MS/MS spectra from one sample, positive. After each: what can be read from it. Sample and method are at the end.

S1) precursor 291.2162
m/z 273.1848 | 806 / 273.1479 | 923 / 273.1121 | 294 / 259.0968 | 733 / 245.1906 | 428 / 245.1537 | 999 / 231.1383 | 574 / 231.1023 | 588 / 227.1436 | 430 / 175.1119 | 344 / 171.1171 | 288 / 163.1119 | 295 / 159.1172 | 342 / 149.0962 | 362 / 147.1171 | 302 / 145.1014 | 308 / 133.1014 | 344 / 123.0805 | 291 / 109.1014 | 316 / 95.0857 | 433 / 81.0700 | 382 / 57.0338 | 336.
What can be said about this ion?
Tentative composition C15H31O5+. This scan alone may not settle the call. RT = 16.8 min

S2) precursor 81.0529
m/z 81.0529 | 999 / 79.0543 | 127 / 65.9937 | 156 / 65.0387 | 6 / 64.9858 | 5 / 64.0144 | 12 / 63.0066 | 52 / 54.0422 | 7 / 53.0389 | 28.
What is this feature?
Tentative composition C5H6N+. What was isolated is the M+1 isotope of that ion. RT = 16.8 min

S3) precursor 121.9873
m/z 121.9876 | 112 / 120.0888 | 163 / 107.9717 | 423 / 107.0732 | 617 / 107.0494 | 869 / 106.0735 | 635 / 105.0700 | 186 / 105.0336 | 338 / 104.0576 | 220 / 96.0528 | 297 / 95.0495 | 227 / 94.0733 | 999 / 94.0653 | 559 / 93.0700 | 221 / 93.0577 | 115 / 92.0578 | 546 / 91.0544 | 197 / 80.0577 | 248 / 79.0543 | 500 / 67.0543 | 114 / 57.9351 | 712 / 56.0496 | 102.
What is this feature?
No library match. Formula: undetermined. RT = 16.8 min

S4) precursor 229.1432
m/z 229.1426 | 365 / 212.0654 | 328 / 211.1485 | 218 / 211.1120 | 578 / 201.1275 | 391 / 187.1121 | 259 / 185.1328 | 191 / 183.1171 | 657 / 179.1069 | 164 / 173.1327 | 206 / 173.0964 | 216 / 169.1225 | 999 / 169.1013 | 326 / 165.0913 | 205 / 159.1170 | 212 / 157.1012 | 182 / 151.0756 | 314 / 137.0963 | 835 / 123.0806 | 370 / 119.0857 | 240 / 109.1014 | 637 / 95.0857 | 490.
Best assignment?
C12H21O4+; most likely C12H20O4 as [M+H]+. No structure assigned. RT = 16.8 min.
Possible structures for C12H20O4 [M+H]+ (probability): 0.07 COC(=O)C1CCC(C)(C(=O)OC)C1(C)C; 0.05 1,10-dimethyl ester-2-decenedioic acid, COC(=O)C=CCCCCCCC(=O)OC; 0.88 other
Assigned peaks: m/z 95.0857 C7H11+ loss of C5H10O4; m/z 109.1014 C8H13+ loss of C4H8O4; m/z 119.0857 C9H11+ loss of C3H10O4; m/z 123.0806 C8H11O+ loss of C4H10O3; m/z 137.0963 C9H13O+ loss of C3H8O3; m/z 151.0756 C9H11O2+ loss of C3H10O2; m/z 157.1012 C12H13+ loss of H8O4; m/z 165.0913 C10H13O2+ loss of C2H8O2; m/z 169.1225 C10H17O2+ loss of C2H4O2; m/z 179.1069 C11H15O2+ loss of CH6O2; m/z 229.1426 precursor

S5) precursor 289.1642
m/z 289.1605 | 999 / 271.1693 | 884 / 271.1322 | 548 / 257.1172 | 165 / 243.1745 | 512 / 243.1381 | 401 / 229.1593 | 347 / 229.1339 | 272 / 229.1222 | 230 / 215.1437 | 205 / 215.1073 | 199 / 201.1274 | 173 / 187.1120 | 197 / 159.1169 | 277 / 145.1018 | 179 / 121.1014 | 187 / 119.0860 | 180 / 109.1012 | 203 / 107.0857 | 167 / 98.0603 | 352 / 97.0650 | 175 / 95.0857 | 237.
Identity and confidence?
Tentative composition C14H25O6+. Another ion of the same compound would help confirm this. RT = 16.8 min

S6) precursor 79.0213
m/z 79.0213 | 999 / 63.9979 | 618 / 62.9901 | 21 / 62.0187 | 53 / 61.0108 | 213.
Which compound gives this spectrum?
[M+H]+ of C2H6OS: Dimethyl sulfoxide, C[S+](C)[O-]. RT = 16.8 min.
Possible structures for C2H6OS [M+H]+ (probability): 0.90 Dimethyl sulfoxide, C[S+](C)[O-]; 0.10 other
Assigned peaks: m/z 61.0108 C2H5S+ loss of H2O; m/z 79.0213 precursor

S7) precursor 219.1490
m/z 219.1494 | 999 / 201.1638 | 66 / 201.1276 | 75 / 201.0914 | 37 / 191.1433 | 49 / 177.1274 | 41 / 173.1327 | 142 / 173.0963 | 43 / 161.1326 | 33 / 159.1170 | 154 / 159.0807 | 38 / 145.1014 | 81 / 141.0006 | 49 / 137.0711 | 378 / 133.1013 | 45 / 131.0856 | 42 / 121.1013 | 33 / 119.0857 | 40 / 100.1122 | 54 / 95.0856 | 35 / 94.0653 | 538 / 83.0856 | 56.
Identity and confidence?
[M+H]+ of C13H18N2O, probably 1-cyclohexyl-3-phenylurea, O=C(Nc1ccccc1)NC1CCCCC1. Likely class: Benzene and substituted derivatives. RT = 16.8 min.
Possible structures for C13H18N2O [M+H]+ (probability): 0.77 1-cyclohexyl-3-phenylurea, O=C(Nc1ccccc1)NC1CCCCC1; 0.23 other
Assigned peaks: m/z 83.0856 C6H11+ loss of C7H8N2O; m/z 94.0653 C6H8N+ loss of C7H11NO; m/z 95.0856 C7H11+ loss of C6H8N2O; m/z 100.1122 C6H14N+ loss of C7H5NO; m/z 119.0857 C9H11+ loss of C4H8N2O; m/z 121.1013 C9H13+ loss of C4H6N2O; m/z 131.0856 C10H11+ loss of C3H8N2O; m/z 133.1013 C10H13+ loss of C3H6N2O; m/z 137.0711 C7H9N2O+ loss of C6H10; m/z 145.1014 C11H13+ loss of C2H6N2O; m/z 159.0807 C11H11O+ loss of C2H8N2; m/z 159.1170 C12H15+ loss of CH4N2O; m/z 161.1326 C12H17+ loss of CH2N2O; m/z 173.0963 C12H13O+ loss of CH6N2; m/z 177.1274 C12H17O+ loss of CH2N2; m/z 219.1494 precursor

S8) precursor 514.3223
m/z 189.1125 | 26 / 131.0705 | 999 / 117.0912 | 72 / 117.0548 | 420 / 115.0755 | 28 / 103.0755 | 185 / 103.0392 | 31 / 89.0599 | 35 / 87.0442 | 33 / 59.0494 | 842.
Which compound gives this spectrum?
C23H48NO11+; most likely C23H44O11 as [M+NH4]+. No structure assigned. RT = 16.8 min.
Assigned peaks: m/z 59.0494 C3H7O+; m/z 103.0755 C5H11O2+; m/z 117.0548 C5H9O3+; m/z 117.0912 C6H13O2+; m/z 131.0705 C6H11O3+

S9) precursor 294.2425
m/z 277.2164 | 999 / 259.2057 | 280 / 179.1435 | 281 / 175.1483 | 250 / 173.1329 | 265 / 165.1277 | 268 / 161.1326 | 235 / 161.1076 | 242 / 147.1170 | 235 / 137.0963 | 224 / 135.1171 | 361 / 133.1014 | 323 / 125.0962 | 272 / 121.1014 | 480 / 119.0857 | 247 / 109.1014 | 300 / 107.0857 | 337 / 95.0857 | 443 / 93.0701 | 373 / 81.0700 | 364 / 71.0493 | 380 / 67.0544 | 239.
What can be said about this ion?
Tentative composition C18H32NO2+. RT = 16.9 min.
Assigned peaks: m/z 67.0544 C5H7+; m/z 71.0493 C4H7O+; m/z 81.0700 C6H9+; m/z 93.0701 C7H9+; m/z 95.0857 C7H11+ loss of C11H21NO2; m/z 107.0857 C8H11+ loss of C10H21NO2; m/z 109.1014 C8H13+ loss of C10H19NO2; m/z 119.0857 C9H11+ loss of C9H21NO2; m/z 121.1014 C9H13+ loss of C9H19NO2; m/z 125.0962 C8H13O+ loss of C10H19NO; m/z 133.1014 C10H13+ loss of C8H19NO2; m/z 135.1171 C10H15+ loss of C8H17NO2; m/z 137.0963 C9H13O+ loss of C9H19NO; m/z 147.1170 C11H15+ loss of C7H17NO2; m/z 161.1326 C12H17+ loss of C6H15NO2; m/z 165.1277 C11H17O+ loss of C7H15NO; m/z 175.1483 C13H19+ loss of C5H13NO2; m/z 179.1435 C12H19O+ loss of C6H13NO; m/z 259.2057 C18H27O+ loss of H2O + NH3; m/z 277.2164 C18H29O2+ loss of NH3

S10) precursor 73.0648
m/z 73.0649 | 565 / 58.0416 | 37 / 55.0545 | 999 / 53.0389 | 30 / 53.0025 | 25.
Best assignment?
C4H9O+; most likely C4H8O as [M+H]+. No structure assigned. Likely class: Organooxygen compounds. RT = 16.9 min.
Possible structures for C4H8O [M+H]+ (probability): 0.47 Butanone, CCC(C)=O; 0.11 2-methylpropanal, CC(C)C=O; 0.42 other
Assigned peaks: m/z 55.0545 C4H7+ loss of H2O; m/z 73.0649 precursor

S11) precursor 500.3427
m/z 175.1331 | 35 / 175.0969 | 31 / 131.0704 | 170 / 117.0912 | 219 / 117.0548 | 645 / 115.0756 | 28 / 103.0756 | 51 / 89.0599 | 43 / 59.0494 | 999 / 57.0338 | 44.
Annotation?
C23H50NO10+; most likely C23H46O10 as [M+NH4]+. No structure assigned. RT = 16.9 min.
Possible structures for C23H46O10 [M+NH4]+ (probability): 0.14 CC(O)COC(C)COC(C)COC(C)COC(C)COC(C)COC(C)COCC(=O)O (in silico); 0.04 CC(CO)OCC(C)OCC(C)OCC(C)OCC(C)OCC(C)OCC(C)OCC(=O)O (in silico); 0.82 other
Assigned peaks: m/z 57.0338 C3H5O+; m/z 59.0494 C3H7O+; m/z 89.0599 C4H9O2+; m/z 103.0756 C5H11O2+; m/z 117.0548 C5H9O3+; m/z 117.0912 C6H13O2+; m/z 131.0704 C6H11O3+

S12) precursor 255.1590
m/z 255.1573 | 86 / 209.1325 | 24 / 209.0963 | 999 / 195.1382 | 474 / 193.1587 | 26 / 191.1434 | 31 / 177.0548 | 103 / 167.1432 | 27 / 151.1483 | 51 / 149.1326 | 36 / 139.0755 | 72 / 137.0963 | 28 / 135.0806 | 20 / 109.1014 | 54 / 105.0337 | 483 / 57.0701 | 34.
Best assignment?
C14H23O4+; most likely C14H22O4 as [M+H]+. No structure assigned. Much of the strong signal is not assigned to this ion. RT = 16.9 min

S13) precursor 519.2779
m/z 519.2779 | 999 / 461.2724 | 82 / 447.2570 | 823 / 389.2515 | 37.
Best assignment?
Tentative composition C23H44NaO11+. RT = 16.9 min.
Assigned peaks: m/z 389.2515 C18H38NaO7+ loss of C5H6O4; m/z 461.2724 C21H42NaO9+ loss of C2H2O2; m/z 519.2779 precursor

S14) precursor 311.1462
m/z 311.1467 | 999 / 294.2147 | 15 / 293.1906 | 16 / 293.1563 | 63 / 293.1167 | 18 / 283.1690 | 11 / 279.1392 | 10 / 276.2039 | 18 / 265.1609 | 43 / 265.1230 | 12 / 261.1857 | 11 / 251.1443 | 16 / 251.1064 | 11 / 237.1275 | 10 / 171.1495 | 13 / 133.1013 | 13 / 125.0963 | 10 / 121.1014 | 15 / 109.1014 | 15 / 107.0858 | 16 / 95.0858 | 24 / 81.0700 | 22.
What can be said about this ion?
Tentative composition C14H24NaO6+. This spectrum alone may not be enough to confirm it. RT = 16.9 min

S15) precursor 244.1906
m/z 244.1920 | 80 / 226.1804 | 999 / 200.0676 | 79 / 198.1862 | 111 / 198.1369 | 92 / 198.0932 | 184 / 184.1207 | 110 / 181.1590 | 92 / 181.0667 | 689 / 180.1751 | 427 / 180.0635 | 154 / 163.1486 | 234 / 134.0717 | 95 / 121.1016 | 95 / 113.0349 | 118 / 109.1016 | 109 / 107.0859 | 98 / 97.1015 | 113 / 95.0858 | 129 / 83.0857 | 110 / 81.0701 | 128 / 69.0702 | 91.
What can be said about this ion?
Tentatively N-Undecanoylglycine, CCCCCCCCCCC(=O)NCC(=O)O or a related isomer (C13H25NO3, [M+H]+). RT = 16.9 min.
Possible structures for C13H25NO3 [M+H]+ (probability): 0.60 N-Undecanoylglycine, CCCCCCCCCCC(=O)NCC(=O)O; 0.40 other
Assigned peaks: m/z 69.0702 C5H9+ loss of C8H17NO3; m/z 81.0701 C6H9+ loss of C7H17NO3; m/z 83.0857 C6H11+ loss of C7H15NO3; m/z 95.0858 C7H11+ loss of C6H15NO3; m/z 97.1015 C7H13+ loss of C6H13NO3; m/z 107.0859 C8H11+ loss of C5H15NO3; m/z 109.1016 C8H13+ loss of C5H13NO3; m/z 121.1016 C9H13+ loss of C4H13NO3; m/z 163.1486 C12H19+ loss of CH7NO3; m/z 180.1751 C12H22N+ loss of CH2O2 + H2O; m/z 181.1590 C12H21O+ loss of CH5NO2; m/z 198.1862 C12H24NO+ loss of CH2O2; m/z 226.1804 C13H24NO2+ loss of H2O; m/z 244.1920 precursor

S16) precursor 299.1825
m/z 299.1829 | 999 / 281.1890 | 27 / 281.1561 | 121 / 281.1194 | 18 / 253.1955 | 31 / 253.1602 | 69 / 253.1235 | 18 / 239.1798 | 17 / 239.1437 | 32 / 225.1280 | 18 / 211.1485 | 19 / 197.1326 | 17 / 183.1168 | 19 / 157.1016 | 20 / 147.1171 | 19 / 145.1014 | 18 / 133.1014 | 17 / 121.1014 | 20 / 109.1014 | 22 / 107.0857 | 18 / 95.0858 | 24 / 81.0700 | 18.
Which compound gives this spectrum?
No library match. Formula: undetermined. By mass alone: 157.1016 C12H13+, 147.1171 C11H15+, 145.1014 C11H13+, 133.1014 C10H13+, 121.1014 C9H13+, 109.1014 C8H13+, 107.0857 C8H11+, 95.0858 C7H11+, 81.0700 C6H9+. RT = 17.0 min

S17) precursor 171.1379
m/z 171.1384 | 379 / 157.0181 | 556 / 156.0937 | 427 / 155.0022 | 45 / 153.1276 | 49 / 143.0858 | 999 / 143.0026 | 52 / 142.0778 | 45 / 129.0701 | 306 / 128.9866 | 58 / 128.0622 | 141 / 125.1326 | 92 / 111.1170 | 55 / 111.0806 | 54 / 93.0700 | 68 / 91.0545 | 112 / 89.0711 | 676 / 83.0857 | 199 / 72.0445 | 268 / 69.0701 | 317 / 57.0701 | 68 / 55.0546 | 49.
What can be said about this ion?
C10H19O2+; most likely C10H18O2 as [M+H]+. No structure assigned. RT = 17.0 min

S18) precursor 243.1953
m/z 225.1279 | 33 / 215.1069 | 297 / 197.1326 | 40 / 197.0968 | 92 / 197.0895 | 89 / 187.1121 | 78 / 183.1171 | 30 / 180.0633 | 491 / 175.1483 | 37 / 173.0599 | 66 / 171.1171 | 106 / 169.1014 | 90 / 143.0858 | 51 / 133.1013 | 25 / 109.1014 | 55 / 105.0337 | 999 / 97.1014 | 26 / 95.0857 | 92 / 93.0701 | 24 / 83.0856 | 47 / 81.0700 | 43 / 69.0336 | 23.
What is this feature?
Composition C14H27O3+; not identified further. This scan alone may not settle the call. RT = 17.0 min

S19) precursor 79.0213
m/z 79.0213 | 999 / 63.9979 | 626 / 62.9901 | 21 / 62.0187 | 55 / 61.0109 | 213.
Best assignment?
[M+H]+ of C2H6OS: Dimethyl sulfoxide, C[S+](C)[O-]. RT = 17.0 min.
Possible structures for C2H6OS [M+H]+ (probability): 0.90 Dimethyl sulfoxide, C[S+](C)[O-]; 0.10 other
Assigned peaks: m/z 61.0109 C2H5S+ loss of H2O; m/z 79.0213 precursor

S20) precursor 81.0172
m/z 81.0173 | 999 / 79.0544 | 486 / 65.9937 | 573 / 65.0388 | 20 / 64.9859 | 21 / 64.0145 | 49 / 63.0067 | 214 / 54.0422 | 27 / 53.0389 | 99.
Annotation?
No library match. Formula: undetermined. Losses from the precursor: H2O to 63.0067. RT = 17.0 min

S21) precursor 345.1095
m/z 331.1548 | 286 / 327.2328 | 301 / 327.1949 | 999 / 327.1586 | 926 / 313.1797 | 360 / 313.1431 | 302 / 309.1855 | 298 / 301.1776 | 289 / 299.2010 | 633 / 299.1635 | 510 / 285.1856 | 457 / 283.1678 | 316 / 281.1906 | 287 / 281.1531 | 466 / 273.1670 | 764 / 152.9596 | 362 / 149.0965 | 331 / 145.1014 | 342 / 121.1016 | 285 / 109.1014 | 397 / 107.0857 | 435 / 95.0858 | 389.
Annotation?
Tentative composition C17H22KO5+. Another ion of the same compound would help confirm this. RT = 17.1 min

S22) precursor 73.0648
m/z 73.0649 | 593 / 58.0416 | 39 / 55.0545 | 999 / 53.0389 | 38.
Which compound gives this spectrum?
C4H9O+; most likely C4H8O as [M+H]+. No structure assigned. RT = 17.1 min.
Possible structures for C4H8O [M+H]+ (probability): 0.47 Butanone, CCC(C)=O; 0.11 2-methylpropanal, CC(C)C=O; 0.42 other
Assigned peaks: m/z 55.0545 C4H7+ loss of H2O; m/z 73.0649 precursor

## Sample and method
Mass spectrometer: Q Exactive HF
Sample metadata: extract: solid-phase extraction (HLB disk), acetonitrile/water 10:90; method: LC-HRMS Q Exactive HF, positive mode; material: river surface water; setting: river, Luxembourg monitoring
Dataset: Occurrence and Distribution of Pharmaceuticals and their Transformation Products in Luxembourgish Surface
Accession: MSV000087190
